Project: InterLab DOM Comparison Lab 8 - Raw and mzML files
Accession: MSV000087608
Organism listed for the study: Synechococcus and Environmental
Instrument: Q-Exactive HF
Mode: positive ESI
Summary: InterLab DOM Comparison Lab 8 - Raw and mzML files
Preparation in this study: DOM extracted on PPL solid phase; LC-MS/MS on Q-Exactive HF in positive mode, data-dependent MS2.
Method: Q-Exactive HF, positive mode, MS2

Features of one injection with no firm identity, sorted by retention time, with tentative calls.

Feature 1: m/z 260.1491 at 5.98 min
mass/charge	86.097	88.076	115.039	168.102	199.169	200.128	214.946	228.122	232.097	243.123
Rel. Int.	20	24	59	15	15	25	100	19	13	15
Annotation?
Ion formula probably C12H22NO5+.

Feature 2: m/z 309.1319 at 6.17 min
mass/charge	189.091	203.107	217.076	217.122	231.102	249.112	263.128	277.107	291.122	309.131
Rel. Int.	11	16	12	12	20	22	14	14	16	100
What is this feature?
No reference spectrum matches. Formula candidates: C11H22ClN4O4+, score 0.10. Neutral losses: H2O to 291.122, CH4O to 277.107, CH2O2 to 263.128, C2H4O2 to 249.112.

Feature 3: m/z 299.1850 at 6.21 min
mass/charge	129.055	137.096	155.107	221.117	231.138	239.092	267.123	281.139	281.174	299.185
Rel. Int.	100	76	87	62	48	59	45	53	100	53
assignment	C6H9O3+	C9H13O+	C9H15O2+	C13H17O3+	C15H19O2+	-	-	-	C16H25O4+	precursor
Identity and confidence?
Ion formula probably C16H27O5+.

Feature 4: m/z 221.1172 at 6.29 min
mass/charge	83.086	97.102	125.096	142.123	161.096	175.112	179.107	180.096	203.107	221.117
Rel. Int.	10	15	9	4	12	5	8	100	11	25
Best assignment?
Composition C13H17O3+; not identified further. Much of the strong signal is not assigned to this ion.

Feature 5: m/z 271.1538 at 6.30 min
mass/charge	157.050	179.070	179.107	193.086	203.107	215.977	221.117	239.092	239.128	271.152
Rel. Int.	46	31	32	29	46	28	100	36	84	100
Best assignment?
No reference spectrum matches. Formula candidates: C14H23O5+, score 0.69. The first would be C14H22O5 as [M+H]+. Assuming C14H23O5+: main product ions: 239.128 C13H19O4+, 221.117 C13H17O3+, 203.107 C13H15O2+, 193.086 C11H13O3+, 179.107 C11H15O2+, 157.050 C7H9O4+. Neutral losses: CH4O to 239.128.

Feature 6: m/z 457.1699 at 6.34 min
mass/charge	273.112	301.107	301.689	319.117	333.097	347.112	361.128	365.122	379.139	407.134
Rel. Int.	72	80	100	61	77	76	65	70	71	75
assignment	C16H17O4+	-	-	C17H19O6+	-	-	C19H21O7+	-	C19H23O8+	C20H23O9+
What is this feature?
Ion formula probably C21H29O11+.

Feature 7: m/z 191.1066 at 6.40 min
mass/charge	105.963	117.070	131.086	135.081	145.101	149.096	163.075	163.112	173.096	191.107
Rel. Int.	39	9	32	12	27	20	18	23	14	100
assignment	-	C9H9+	C10H11+	C9H11O+	C11H13+	C10H13O+	C10H11O2+	C11H15O+	C12H13O+	precursor
What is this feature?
Composition C12H15O2+; not identified further.

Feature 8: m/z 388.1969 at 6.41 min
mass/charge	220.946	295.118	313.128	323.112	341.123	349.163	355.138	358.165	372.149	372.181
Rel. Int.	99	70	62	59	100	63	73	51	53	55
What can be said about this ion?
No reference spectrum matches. Formula: undetermined.

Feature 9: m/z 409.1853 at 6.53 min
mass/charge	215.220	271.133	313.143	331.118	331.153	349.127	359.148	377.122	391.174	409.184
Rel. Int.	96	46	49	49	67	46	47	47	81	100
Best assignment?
C21H29O8+; most likely C21H28O8 as [M+H]+. No structure assigned.

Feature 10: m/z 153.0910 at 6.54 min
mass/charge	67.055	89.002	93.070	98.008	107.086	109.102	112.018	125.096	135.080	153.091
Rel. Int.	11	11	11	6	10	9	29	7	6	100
assignment	C5H7+	-	C7H9+	-	C8H11+	C8H13+	-	C8H13O+	C9H11O+	precursor
Annotation?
Composition C9H13O2+; not identified further.

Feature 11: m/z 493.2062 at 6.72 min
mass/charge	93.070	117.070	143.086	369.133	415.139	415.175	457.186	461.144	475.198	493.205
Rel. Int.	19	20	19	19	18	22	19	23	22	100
assignment	C7H9+	C9H9+	C11H11+	-	C22H23O8+	-	C25H29O8+	-	C25H31O9+	precursor
Identity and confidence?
C25H33O10+; most likely C25H32O10 as [M+H]+. No structure assigned.

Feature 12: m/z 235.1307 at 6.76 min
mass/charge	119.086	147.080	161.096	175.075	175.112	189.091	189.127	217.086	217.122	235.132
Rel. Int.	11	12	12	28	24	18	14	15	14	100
assignment	C9H11+	C10H11O+	C11H13O+	-	C12H15O+	-	-	-	-	precursor
Best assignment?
C12H20NaO3+; most likely C12H20O3 as [M+Na]+. No structure assigned.

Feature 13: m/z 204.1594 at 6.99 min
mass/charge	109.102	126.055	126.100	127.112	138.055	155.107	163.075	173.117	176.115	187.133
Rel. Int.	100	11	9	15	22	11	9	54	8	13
assignment	C8H13+	-	-	C8H15O+	-	C9H15O2+	-	C9H17O3+	-	C10H19O3+
Best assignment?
C10H22NO3+; most likely C10H18O3 as [M+NH4]+. No structure assigned.

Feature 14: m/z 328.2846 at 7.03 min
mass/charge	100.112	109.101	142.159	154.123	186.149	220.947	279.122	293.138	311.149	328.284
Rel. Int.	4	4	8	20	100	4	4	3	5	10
assignment	-	-	C9H20N+	C9H16NO+	C10H20NO2+	-	-	-	-	precursor
What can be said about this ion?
Ion formula probably C19H38NO3+.

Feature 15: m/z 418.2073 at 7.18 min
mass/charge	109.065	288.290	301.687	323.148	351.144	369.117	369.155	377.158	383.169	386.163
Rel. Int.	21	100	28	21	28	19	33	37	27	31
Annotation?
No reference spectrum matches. Formula: undetermined. Fragments with one fitting formula: 109.065 C7H9O+.

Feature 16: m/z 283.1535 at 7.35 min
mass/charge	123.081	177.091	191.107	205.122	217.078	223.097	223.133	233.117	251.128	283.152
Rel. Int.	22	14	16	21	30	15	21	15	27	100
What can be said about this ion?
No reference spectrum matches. Formula: undetermined. Neutral losses: CH4O to 251.128, C2H4O2 to 223.133. Fragments with one fitting formula: 123.081 C8H11O+.

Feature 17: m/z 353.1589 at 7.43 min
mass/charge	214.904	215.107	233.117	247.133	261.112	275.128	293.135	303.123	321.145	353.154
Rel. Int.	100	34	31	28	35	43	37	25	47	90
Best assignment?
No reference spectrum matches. Formula: undetermined.

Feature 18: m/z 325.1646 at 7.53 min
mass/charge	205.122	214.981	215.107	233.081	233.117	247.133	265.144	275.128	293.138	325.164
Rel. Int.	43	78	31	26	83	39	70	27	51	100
assignment	C13H17O2+	-	C14H15O2+	-	C14H17O3+	C15H19O3+	C15H21O4+	C16H19O4+	C16H21O5+	precursor
What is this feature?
C17H25O6+; most likely C17H24O6 as [M+H]+. No structure assigned.

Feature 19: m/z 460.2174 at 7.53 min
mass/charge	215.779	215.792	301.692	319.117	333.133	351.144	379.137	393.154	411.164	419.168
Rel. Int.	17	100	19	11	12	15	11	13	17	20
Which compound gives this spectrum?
Ion formula probably C21H34NO10+. Another ion of the same compound would help confirm this. Much of the strong signal is not assigned to this ion.

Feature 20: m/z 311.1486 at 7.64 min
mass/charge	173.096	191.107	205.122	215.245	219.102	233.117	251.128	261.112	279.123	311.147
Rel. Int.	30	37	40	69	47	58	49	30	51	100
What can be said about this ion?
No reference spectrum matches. Formula: undetermined. Neutral losses: CH4O to 279.123, C2H4O2 to 251.128. Fragments with one fitting formula: 173.096 C12H13O+.

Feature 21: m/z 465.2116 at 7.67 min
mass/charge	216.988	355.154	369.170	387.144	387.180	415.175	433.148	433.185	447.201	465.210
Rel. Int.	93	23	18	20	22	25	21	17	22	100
assignment	-	C21H23O5+	C22H25O5+	C21H23O7+	-	C23H27O7+	-	-	C24H31O8+	precursor
What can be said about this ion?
C24H33O9+; most likely C24H32O9 as [M+H]+. No structure assigned.

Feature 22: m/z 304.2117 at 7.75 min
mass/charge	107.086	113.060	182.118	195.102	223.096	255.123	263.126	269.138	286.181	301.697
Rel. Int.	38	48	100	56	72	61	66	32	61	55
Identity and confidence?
Composition C15H30NO5+; not identified further. A better scan would help confirm this.

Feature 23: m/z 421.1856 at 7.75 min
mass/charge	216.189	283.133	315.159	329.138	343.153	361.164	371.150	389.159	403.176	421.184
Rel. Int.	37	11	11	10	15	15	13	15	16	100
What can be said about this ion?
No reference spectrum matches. Formula: undetermined. Neutral losses: H2O to 403.176.

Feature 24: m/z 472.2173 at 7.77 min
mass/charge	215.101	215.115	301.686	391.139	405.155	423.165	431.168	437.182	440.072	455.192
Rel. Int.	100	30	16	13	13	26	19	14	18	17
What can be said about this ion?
Ion formula probably C22H34NO10+. The call may need more than this one scan. Much of the strong signal is not assigned to this ion.

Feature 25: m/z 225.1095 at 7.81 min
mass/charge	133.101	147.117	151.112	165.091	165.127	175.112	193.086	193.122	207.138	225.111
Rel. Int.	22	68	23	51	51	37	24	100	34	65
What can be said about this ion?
C10H18NaO4+; most likely C10H18O4 as [M+Na]+. No structure assigned.

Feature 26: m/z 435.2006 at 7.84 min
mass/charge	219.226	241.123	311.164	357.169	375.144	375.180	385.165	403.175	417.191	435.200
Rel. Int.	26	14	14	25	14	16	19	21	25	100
assignment	-	C16H17O2+	C20H23O3+	-	C20H23O7+	C21H27O6+	C22H25O6+	C22H27O7+	C23H29O7+	precursor
What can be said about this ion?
Ion formula probably C23H31O8+.

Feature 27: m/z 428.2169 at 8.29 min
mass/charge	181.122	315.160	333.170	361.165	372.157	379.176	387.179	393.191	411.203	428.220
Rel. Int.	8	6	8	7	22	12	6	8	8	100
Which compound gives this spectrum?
Reads as metal adduct ion.

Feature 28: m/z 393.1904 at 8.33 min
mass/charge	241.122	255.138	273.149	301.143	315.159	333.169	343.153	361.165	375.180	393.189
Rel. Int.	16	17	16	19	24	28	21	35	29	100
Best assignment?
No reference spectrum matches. Formula: undetermined. Neutral losses: H2O to 375.180, CH4O to 361.165, C2H4O2 to 333.169.

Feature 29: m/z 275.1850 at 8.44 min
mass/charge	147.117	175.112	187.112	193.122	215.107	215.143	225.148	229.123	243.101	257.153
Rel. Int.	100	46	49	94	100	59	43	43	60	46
assignment	C11H15+	C12H15O+	C13H15O+	C12H17O2+	-	-	C13H21O3+	-	-	-
Which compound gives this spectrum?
C14H27O5+; most likely C14H26O5 as [M+H]+. No structure assigned.

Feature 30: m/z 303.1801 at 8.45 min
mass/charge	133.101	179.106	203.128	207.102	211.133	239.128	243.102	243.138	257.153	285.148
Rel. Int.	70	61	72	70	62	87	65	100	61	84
assignment	C10H13+	-	C10H19O4+	C12H15O3+	C12H19O3+	C13H19O4+	-	-	-	-
Which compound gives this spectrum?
Ion formula probably C15H27O6+.
